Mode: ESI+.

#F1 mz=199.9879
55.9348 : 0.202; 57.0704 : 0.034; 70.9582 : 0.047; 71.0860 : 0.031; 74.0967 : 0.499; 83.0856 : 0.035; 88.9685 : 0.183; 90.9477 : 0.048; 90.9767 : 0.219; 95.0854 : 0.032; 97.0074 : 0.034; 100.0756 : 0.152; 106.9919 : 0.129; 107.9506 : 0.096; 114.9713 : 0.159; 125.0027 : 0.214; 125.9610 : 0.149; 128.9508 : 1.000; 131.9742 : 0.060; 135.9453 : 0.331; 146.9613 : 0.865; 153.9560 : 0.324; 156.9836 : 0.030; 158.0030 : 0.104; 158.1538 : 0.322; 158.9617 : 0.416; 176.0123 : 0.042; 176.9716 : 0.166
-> Probably not a sample metabolite as such: iron adduct ion, FeC5H8N2O3+. Confidence 0.93. RT 5.2 min.

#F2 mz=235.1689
56.9884 : 0.029; 57.0703 : 0.335 C4H9+ loss of C11H14O2; 61.9524 : 0.025; 88.0215 : 0.045; 124.0873 : 0.034; 152.9474 : 0.069; 170.9576 : 0.149; 177.0541 : 0.034; 179.0703 : 0.134; 179.1063 : 0.215 C11H15O2+ loss of C4H8; 184.2101 : 0.035; 235.1693 : 1.000 C15H23O2+ precursor
-> [M+H]+ of C15H22O2; a weak lead is 3,5-Ditert-butyl-4-hydroxybenzaldehyde, CC(C)(C)c1cc(C=O)cc(C(C)(C)C)c1O or something close to it. A better scan would help confirm this. Confidence 0.55. RT 5.3 min.
Possible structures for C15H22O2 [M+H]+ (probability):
  3,5-Ditert-butyl-4-hydroxybenzaldehyde, CC(C)(C)c1cc(C=O)cc(C(C)(C)C)c1O (0.31)
  3,5-Di-tert-butylsalicylaldehyde, CC(C)(C)c1cc(C=O)c(O)c(C(C)(C)C)c1 (0.19)
  (2-tert-butyl-4-methylphenyl) 2-methylpropanoate, Cc1ccc(OC(=O)C(C)C)c(C(C)(C)C)c1 (0.03)
  none of these (0.47)

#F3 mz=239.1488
60.0203 : 0.059; 77.1044 : 0.086; 89.0598 : 1.000 C4H9O2+ loss of C6H14O4; 90.9768 : 0.887; 103.9540 : 0.115; 113.9828 : 0.066; 123.0806 : 0.089 C8H11O+ loss of C2H12O5; 133.0858 : 0.303 C6H13O3+ loss of C4H10O3; 155.9127 : 0.068
-> Tentatively pentaethylene glycol, OCCOCCOCCOCCOCCO (C10H22O6, [M+H]+). Confidence 0.59. RT 5.3 min.
Possible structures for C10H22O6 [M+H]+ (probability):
  pentaethylene glycol, OCCOCCOCCOCCOCCO (0.59)
  none of these (0.41)

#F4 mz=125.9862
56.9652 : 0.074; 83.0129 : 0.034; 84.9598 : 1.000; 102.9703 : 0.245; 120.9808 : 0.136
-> Probably not a sample metabolite as such: calcium adduct ion, CaC3H4NO2+. Confidence 0.65. RT 5.3 min.

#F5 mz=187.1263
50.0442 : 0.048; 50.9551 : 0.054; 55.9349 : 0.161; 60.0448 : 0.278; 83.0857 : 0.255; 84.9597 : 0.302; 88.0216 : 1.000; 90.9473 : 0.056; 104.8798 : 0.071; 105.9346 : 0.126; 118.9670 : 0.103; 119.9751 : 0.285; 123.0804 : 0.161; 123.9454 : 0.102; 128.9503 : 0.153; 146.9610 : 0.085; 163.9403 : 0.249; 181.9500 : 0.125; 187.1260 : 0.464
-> Ion formula probably C9H19N2S+. This spectrum alone may not be enough to confirm it. RT 5.4 min.

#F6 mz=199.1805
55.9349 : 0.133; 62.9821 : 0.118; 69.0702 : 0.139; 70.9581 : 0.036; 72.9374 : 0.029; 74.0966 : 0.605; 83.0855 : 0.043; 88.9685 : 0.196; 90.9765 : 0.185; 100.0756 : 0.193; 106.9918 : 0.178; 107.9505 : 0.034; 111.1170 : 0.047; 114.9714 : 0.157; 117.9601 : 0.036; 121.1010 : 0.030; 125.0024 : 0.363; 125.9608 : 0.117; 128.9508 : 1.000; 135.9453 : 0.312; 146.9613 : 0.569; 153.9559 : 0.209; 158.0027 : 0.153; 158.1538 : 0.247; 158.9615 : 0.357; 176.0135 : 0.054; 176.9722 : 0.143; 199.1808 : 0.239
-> Ion formula probably C11H23N2O+. This ion alone may not settle the call. Some main peaks are unassigned, so the spectrum may be mixed. RT 5.4 min.

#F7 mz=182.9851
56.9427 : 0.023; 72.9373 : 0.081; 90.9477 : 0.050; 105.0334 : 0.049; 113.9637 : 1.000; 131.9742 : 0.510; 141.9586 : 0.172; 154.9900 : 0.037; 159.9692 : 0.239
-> Reads as inorganic or metal-containing ion. Confidence 0.80. RT 5.4 min.

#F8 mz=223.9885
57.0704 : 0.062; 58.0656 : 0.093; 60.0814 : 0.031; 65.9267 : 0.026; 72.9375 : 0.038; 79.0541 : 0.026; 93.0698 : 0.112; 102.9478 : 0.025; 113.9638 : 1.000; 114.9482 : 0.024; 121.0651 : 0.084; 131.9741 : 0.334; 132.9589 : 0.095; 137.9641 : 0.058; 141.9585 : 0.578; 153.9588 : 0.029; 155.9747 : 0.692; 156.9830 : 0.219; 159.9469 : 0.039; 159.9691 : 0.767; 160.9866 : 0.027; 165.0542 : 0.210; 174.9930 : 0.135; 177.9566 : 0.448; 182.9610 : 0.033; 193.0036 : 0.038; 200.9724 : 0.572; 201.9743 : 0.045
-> Reads as inorganic or metal-containing ion. Confidence 0.80. RT 5.5 min.

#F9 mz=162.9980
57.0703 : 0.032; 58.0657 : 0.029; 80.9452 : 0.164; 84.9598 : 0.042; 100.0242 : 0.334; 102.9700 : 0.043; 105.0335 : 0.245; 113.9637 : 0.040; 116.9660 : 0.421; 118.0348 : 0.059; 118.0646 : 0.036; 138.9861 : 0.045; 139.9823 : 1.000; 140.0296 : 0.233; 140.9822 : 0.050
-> Reads as inorganic or metal-containing ion. A better scan would help confirm this. Confidence 0.78. RT 5.5 min.

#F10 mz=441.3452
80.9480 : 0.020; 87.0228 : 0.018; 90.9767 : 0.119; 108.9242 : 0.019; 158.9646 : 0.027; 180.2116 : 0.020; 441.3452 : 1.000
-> Ion formula C26H46N2NaO2+; adduct and structure open. This ion alone may not settle the call. RT 5.5 min.

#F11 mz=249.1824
58.0655 : 0.038; 79.0545 : 0.337 C6H7+ loss of C8H19NaO2; 81.0700 : 0.954 C6H9+ loss of C8H17NaO2; 82.0289 : 0.044; 84.0446 : 0.064; 84.9597 : 0.066; 86.9687 : 0.047; 87.0191 : 0.078; 119.1046 : 0.054; 127.0501 : 0.071; 133.8775 : 0.041; 170.0560 : 0.063; 210.2645 : 0.050; 249.1825 : 1.000 C14H26NaO2+ precursor
-> C14H26NaO2+; most likely C14H26O2 as [M+Na]+. No structure assigned. Class: Fatty Acyls. This ion alone may not settle the call. Confidence 0.86. RT 5.5 min.

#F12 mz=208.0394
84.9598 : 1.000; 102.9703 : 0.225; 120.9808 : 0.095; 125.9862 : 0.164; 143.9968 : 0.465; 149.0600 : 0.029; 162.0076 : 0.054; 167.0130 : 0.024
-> Probably not a sample metabolite as such: calcium adduct ion, CaC7H10N3O2+. Confidence 0.80. RT 5.5 min.

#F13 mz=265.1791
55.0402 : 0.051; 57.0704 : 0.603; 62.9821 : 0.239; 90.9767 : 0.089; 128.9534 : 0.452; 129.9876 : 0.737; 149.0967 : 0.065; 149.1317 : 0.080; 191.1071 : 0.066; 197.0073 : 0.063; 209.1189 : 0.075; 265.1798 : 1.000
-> Ion formula probably C16H25O3+. This spectrum alone may not be enough to confirm it. RT 5.6 min.

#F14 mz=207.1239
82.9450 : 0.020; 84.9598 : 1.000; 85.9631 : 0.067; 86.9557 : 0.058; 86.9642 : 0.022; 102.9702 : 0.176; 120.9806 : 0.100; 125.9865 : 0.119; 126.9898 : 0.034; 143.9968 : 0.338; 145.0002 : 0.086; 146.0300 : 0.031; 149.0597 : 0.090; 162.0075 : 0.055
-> Ion formula C10H15N4O+; adduct and structure open. A better scan would help confirm this. Some main peaks are unassigned, so the spectrum may be mixed. RT 5.6 min.

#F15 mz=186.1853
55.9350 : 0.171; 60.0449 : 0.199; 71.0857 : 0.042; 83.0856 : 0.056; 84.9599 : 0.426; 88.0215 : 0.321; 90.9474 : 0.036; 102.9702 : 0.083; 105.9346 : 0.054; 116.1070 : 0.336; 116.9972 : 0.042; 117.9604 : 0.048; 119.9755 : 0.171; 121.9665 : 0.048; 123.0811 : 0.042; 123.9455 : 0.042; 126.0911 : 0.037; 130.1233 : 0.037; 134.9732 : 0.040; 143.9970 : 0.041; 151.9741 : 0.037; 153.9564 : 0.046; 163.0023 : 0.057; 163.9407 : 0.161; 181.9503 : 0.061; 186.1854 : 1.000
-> C11H24NO+; most likely C11H23NO as [M+H]+. No structure assigned. RT 5.6 min.

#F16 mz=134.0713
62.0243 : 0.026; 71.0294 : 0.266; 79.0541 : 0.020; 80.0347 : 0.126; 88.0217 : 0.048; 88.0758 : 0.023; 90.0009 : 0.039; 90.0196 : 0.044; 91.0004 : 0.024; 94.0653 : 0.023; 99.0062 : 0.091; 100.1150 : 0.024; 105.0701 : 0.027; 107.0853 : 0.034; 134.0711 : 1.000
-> Ion formula probably C7H8N3+. RT 5.7 min.

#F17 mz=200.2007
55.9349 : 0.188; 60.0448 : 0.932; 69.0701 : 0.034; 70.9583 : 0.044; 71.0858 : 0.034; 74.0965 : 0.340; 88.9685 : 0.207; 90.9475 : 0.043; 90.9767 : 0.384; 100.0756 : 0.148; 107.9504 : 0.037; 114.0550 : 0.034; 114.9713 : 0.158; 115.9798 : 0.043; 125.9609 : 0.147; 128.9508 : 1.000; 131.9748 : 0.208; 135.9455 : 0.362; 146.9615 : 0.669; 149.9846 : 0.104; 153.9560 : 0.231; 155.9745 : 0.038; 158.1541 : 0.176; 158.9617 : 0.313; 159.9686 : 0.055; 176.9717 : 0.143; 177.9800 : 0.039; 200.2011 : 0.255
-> C12H26NO+; most likely C12H25NO as [M+H]+. No structure assigned. Some main peaks are unassigned, so the spectrum may be mixed. RT 5.7 min.

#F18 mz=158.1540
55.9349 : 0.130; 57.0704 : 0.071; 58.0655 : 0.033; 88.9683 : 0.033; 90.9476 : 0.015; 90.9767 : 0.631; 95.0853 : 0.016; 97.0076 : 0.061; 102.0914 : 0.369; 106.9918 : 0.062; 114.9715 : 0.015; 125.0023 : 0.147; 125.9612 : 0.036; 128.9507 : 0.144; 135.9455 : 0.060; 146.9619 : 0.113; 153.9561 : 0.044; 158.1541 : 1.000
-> C9H20NO+; most likely C9H19NO as [M+H]+. No structure assigned. RT 5.8 min.

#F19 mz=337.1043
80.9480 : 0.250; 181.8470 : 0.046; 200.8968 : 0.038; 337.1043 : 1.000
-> Ion formula C18H18NaO5+; adduct and structure open. This ion alone may not settle the call. RT 5.9 min.

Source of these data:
Acquired on: Q Exactive
Run type: blank
Method: C18 RP UHPLC positive, Q Exactive
Study: Neurogerm Core buffer-stored samples.
